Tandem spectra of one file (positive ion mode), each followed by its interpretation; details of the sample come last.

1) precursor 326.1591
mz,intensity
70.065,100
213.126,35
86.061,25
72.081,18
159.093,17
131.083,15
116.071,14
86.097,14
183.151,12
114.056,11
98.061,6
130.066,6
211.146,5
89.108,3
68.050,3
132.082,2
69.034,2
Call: [M+Na]+ of C15H21N5O2; a weak lead is N=C(N)NCCCC1NC(=O)C(Cc2ccccc2)NC1=O or something close to it. Class: Carboxylic acids and derivatives. This ion alone may not settle the call. Confidence 0.64. RT 2.5 min.
Assigned peaks: 70.065 C4H8N+; 72.081 C4H10N+; 86.061 C4H8NO+; 86.097 C5H12N+; 98.061 C5H8NO+; 114.056 C5H8NO2+; 116.071 C5H10NO2+; 130.066 C9H8N+

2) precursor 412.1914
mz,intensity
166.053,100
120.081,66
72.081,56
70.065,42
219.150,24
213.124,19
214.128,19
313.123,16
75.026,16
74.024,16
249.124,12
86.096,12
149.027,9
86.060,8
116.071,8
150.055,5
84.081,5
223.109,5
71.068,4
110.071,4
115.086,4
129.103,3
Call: Tentative formulas, best first: C19H30N3O5S+ (88% of fragment height). By mass alone: 120.081 C8H10N+, 116.071 C5H10NO2+, 86.096 C5H12N+, 86.060 C4H8NO+, 74.024 C2H4NO2+, 72.081 C4H10N+, 70.065 C4H8N+. RT 2.5 min.

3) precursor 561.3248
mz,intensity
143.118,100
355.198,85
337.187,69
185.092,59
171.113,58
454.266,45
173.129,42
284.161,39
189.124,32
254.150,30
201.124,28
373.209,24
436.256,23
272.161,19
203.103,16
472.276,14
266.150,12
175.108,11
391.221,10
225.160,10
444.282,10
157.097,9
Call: Ion formula probably C24H45N6O9+. Confidence 0.78. RT 2.5 min.
Assigned peaks: 143.118 C7H15N2O+; 157.097 C7H13N2O2+; 171.113 C8H15N2O2+; 173.129 C8H17N2O2+; 175.108 C7H15N2O3+; 185.092 C8H13N2O3+; 189.124 C8H17N2O3+; 201.124 C9H17N2O3+; 203.103 C8H15N2O4+; 225.160 C12H21N2O2+; 254.150 C12H20N3O3+; 266.150 C13H20N3O3+; 272.161 C12H22N3O4+; 284.161 C13H22N3O4+; 337.187 C16H25N4O4+; 355.198 C16H27N4O5+; 373.209 C16H29N4O6+; 444.282 C20H38N5O6+; 454.266 C21H36N5O6+; 472.276 C21H38N5O7+

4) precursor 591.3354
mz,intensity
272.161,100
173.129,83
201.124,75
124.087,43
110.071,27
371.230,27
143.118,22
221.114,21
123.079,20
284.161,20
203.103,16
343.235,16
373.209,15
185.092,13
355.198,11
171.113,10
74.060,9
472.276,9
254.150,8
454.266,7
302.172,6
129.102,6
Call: Tentative formulas, best first: C25H47N6O10+ (100% of fragment height). If right, neutral C25H46N6O10, [M+H]+. If C25H47N6O10+: main product ions: 472.276 C21H38N5O7+, 373.209 C16H29N4O6+, 371.230 C17H31N4O5+, 355.198 C16H27N4O5+, 343.235 C16H31N4O4+, 302.172 C13H24N3O5+, 284.161 C13H22N3O4+, 272.161 C12H22N3O4+, 254.150 C12H20N3O3+, 203.103 C8H15N2O4+, 201.124 C9H17N2O3+, 185.092 C8H13N2O3+, 173.129 C8H17N2O2+, 171.113 C8H15N2O2+, 143.118 C7H15N2O+, 129.102 C6H13N2O+, 124.087 C6H10N3+, 110.071 C5H8N3+, 74.060 C3H8NO+. RT 2.6 min.

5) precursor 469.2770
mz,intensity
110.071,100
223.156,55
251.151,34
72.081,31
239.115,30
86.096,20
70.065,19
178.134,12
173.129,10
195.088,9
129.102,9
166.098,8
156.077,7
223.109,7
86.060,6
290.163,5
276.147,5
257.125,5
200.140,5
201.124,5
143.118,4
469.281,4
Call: Ion formula probably C21H37N6O6+. Confidence 0.59. RT 2.6 min.
Assigned peaks: 70.065 C4H8N+; 72.081 C4H10N+; 86.060 C4H8NO+; 86.096 C5H12N+; 110.071 C5H8N3+; 129.102 C6H13N2O+; 143.118 C7H15N2O+; 156.077 C6H10N3O2+; 166.098 C8H12N3O+; 173.129 C8H17N2O2+; 178.134 C10H16N3+; 195.088 C8H11N4O2+; 200.140 C9H18N3O2+; 201.124 C9H17N2O3+; 223.156 C11H19N4O+; 239.115 C10H15N4O3+; 251.151 C12H19N4O2+; 257.125 C10H17N4O4+; 469.281 C21H37N6O6+ (precursor)

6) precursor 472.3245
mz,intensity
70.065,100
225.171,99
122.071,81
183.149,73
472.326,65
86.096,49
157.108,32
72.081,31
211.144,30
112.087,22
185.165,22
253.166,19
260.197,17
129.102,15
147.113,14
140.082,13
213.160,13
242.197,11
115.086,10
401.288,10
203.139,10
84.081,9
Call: Ion C21H42N7O5+, likely [M+H]+ of C21H41N7O5; structure open. Confidence 0.78. RT 2.6 min.
Assigned peaks: 70.065 C4H8N+; 72.081 C4H10N+; 84.081 C5H10N+; 86.096 C5H12N+; 112.087 C5H10N3+; 115.086 C5H11N2O+; 122.071 C6H8N3+; 129.102 C6H13N2O+; 140.082 C6H10N3O+; 147.113 C6H15N2O2+; 157.108 C6H13N4O+; 183.149 C10H19N2O+; 185.165 C10H21N2O+; 203.139 C9H19N2O3+; 211.144 C11H19N2O2+; 213.160 C11H21N2O2+; 225.171 C11H21N4O+; 242.197 C11H24N5O+; 253.166 C12H21N4O2+; 260.197 C12H26N3O3+; 401.288 C18H37N6O4+; 472.326 C21H42N7O5+ (precursor)

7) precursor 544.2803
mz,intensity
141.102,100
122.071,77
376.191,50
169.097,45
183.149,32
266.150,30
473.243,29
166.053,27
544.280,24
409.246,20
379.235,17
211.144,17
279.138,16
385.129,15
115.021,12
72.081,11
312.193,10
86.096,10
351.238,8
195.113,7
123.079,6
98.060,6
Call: Tentative formulas, best first: C24H42N5O7S+ (100% of fragment height). By mass alone: 169.097 C8H13N2O2+, 141.102 C7H13N2O+, 122.071 C6H8N3+, 98.060 C5H8NO+, 86.096 C5H12N+, 72.081 C4H10N+. RT 2.6 min.

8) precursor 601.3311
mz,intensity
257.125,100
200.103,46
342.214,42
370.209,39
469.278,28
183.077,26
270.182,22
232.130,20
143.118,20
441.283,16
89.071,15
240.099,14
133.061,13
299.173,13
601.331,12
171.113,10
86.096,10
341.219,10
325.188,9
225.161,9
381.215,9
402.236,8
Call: Ion formula probably C25H45N8O9+. Confidence 0.59. RT 2.6 min.
Possible structures for C25H44N8O9 [M+H]+ (probability): CCCC(NC(=O)C(C)NC(=O)C(C)NC(=O)C(CC(N)=O)NC(=O)C(N)CC(C)C)C(=O)NCC(=O)NCC(=O)O (in silico): 0.05; CC(C)CC(N)C(=O)NCC(=O)NC(C)C(=O)NCC(=O)NCC(=O)NC(C)C(=O)NCC(=O)NC(C(=O)O)C(C)C: 0.04; CCC(NC(=O)C(NC(=O)C(CCCNC(=N)N)NC(=O)CCC(=O)O)C(C)CC)C(=O)NC(CCC(=O)O)C(N)=O (in silico): 0.03; not listed: 0.88
Assigned peaks: 86.096 C5H12N+; 89.071 C3H9N2O+; 133.061 C4H9N2O3+; 143.118 C7H15N2O+; 171.113 C8H15N2O2+; 183.077 C8H11N2O3+; 200.103 C8H14N3O3+; 225.161 C12H21N2O2+; 270.182 C13H24N3O3+; 341.219 C16H29N4O4+; 342.214 C15H28N5O4+; 370.209 C16H28N5O5+; 402.236 C17H32N5O6+; 441.283 C20H37N6O5+; 469.278 C21H37N6O6+; 601.331 C25H45N8O9+ (precursor)

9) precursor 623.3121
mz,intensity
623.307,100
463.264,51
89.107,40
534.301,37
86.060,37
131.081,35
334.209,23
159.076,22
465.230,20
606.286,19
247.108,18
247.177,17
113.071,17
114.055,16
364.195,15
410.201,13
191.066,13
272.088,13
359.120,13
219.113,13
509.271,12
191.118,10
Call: Tentative formulas, best first: C30H47N4O8S+ (100% of fragment height). Precursor loses NH3 to 606.286. By mass alone: 159.076 C6H11N2O3+, 131.081 C5H11N2O2+, 114.055 C5H8NO2+, 113.071 C5H9N2O+, 89.107 C4H13N2+, 86.060 C4H8NO+. RT 2.6 min.

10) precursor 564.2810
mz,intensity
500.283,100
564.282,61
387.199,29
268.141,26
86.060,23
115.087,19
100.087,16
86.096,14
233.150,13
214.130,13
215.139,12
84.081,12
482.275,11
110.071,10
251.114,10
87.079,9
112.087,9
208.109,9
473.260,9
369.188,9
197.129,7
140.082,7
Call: By mass alone: 140.082 C6H10N3O+, 115.087 C5H11N2O+, 112.087 C5H10N3+, 110.071 C5H8N3+, 100.087 C4H10N3+, 86.096 C5H12N+, 86.060 C4H8NO+, 84.081 C5H10N+. RT 2.6 min.

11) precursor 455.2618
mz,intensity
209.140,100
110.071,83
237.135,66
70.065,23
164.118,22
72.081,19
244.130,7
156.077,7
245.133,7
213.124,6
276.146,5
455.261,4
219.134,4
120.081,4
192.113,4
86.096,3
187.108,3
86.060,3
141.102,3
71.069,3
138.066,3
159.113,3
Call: Ion C20H35N6O6+, likely [M+H]+ of C20H34N6O6; structure open. Class: Polypeptides. Confidence 0.79. RT 2.7 min.
Assigned peaks: 70.065 C4H8N+; 72.081 C4H10N+; 110.071 C5H8N3+; 156.077 C6H10N3O2+; 164.118 C9H14N3+; 209.140 C10H17N4O+; 213.124 C10H17N2O3+; 237.135 C11H17N4O2+; 244.130 C10H18N3O4+; 276.146 C13H18N5O2+; 455.261 C20H35N6O6+ (precursor)

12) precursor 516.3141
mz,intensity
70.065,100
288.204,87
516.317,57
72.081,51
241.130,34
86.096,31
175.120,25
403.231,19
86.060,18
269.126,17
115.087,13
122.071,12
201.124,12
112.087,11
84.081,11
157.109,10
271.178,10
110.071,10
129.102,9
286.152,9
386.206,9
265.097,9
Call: By mass alone: 129.102 C6H13N2O+, 122.071 C6H8N3+, 115.087 C5H11N2O+, 112.087 C5H10N3+, 110.071 C5H8N3+, 86.096 C5H12N+, 86.060 C4H8NO+, 84.081 C5H10N+, 72.081 C4H10N+, 70.065 C4H8N+. RT 2.7 min.

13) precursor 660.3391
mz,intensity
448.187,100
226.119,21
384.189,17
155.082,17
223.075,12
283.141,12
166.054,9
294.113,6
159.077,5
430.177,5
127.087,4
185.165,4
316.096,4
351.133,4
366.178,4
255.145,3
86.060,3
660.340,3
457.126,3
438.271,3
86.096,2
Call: By mass alone: 159.077 C6H11N2O3+, 155.082 C7H11N2O2+. RT 2.7 min.

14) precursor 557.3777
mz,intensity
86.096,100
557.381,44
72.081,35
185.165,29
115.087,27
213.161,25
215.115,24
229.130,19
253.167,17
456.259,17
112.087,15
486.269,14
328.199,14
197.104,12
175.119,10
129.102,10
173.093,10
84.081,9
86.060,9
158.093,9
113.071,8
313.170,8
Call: By mass alone: 173.093 C7H13N2O3+, 158.093 C6H12N3O2+, 129.102 C6H13N2O+, 115.087 C5H11N2O+, 113.071 C5H9N2O+, 112.087 C5H10N3+, 86.096 C5H12N+, 86.060 C4H8NO+, 84.081 C5H10N+, 72.081 C4H10N+. RT 2.7 min.

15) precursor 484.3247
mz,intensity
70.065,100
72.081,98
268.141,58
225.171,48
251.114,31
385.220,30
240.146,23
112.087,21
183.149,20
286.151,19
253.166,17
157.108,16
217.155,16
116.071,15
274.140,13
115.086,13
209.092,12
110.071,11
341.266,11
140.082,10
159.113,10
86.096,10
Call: Ion formula probably C22H42N7O5+. Confidence 0.57. RT 2.7 min.
Assigned peaks: 70.065 C4H8N+; 72.081 C4H10N+; 86.096 C5H12N+; 110.071 C5H8N3+; 112.087 C5H10N3+; 115.086 C5H11N2O+; 116.071 C5H10NO2+; 140.082 C6H10N3O+; 157.108 C6H13N4O+; 159.113 C7H15N2O2+; 183.149 C10H19N2O+; 209.092 C10H13N2O3+; 217.155 C10H21N2O3+; 225.171 C11H21N4O+; 240.146 C10H18N5O2+; 251.114 C11H15N4O3+; 253.166 C12H21N4O2+; 268.141 C11H18N5O3+; 274.140 C11H20N3O5+; 286.151 C11H20N5O4+; 341.266 C16H33N6O2+; 385.220 C16H29N6O5+

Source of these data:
Organism or sample type: Burkholderia
Mass spectrometer: Orbitrap ID-X
Genotype: empty vector control
Extract: XAD resin
Method: Orbitrap ID-X LC-MS/MS
Study: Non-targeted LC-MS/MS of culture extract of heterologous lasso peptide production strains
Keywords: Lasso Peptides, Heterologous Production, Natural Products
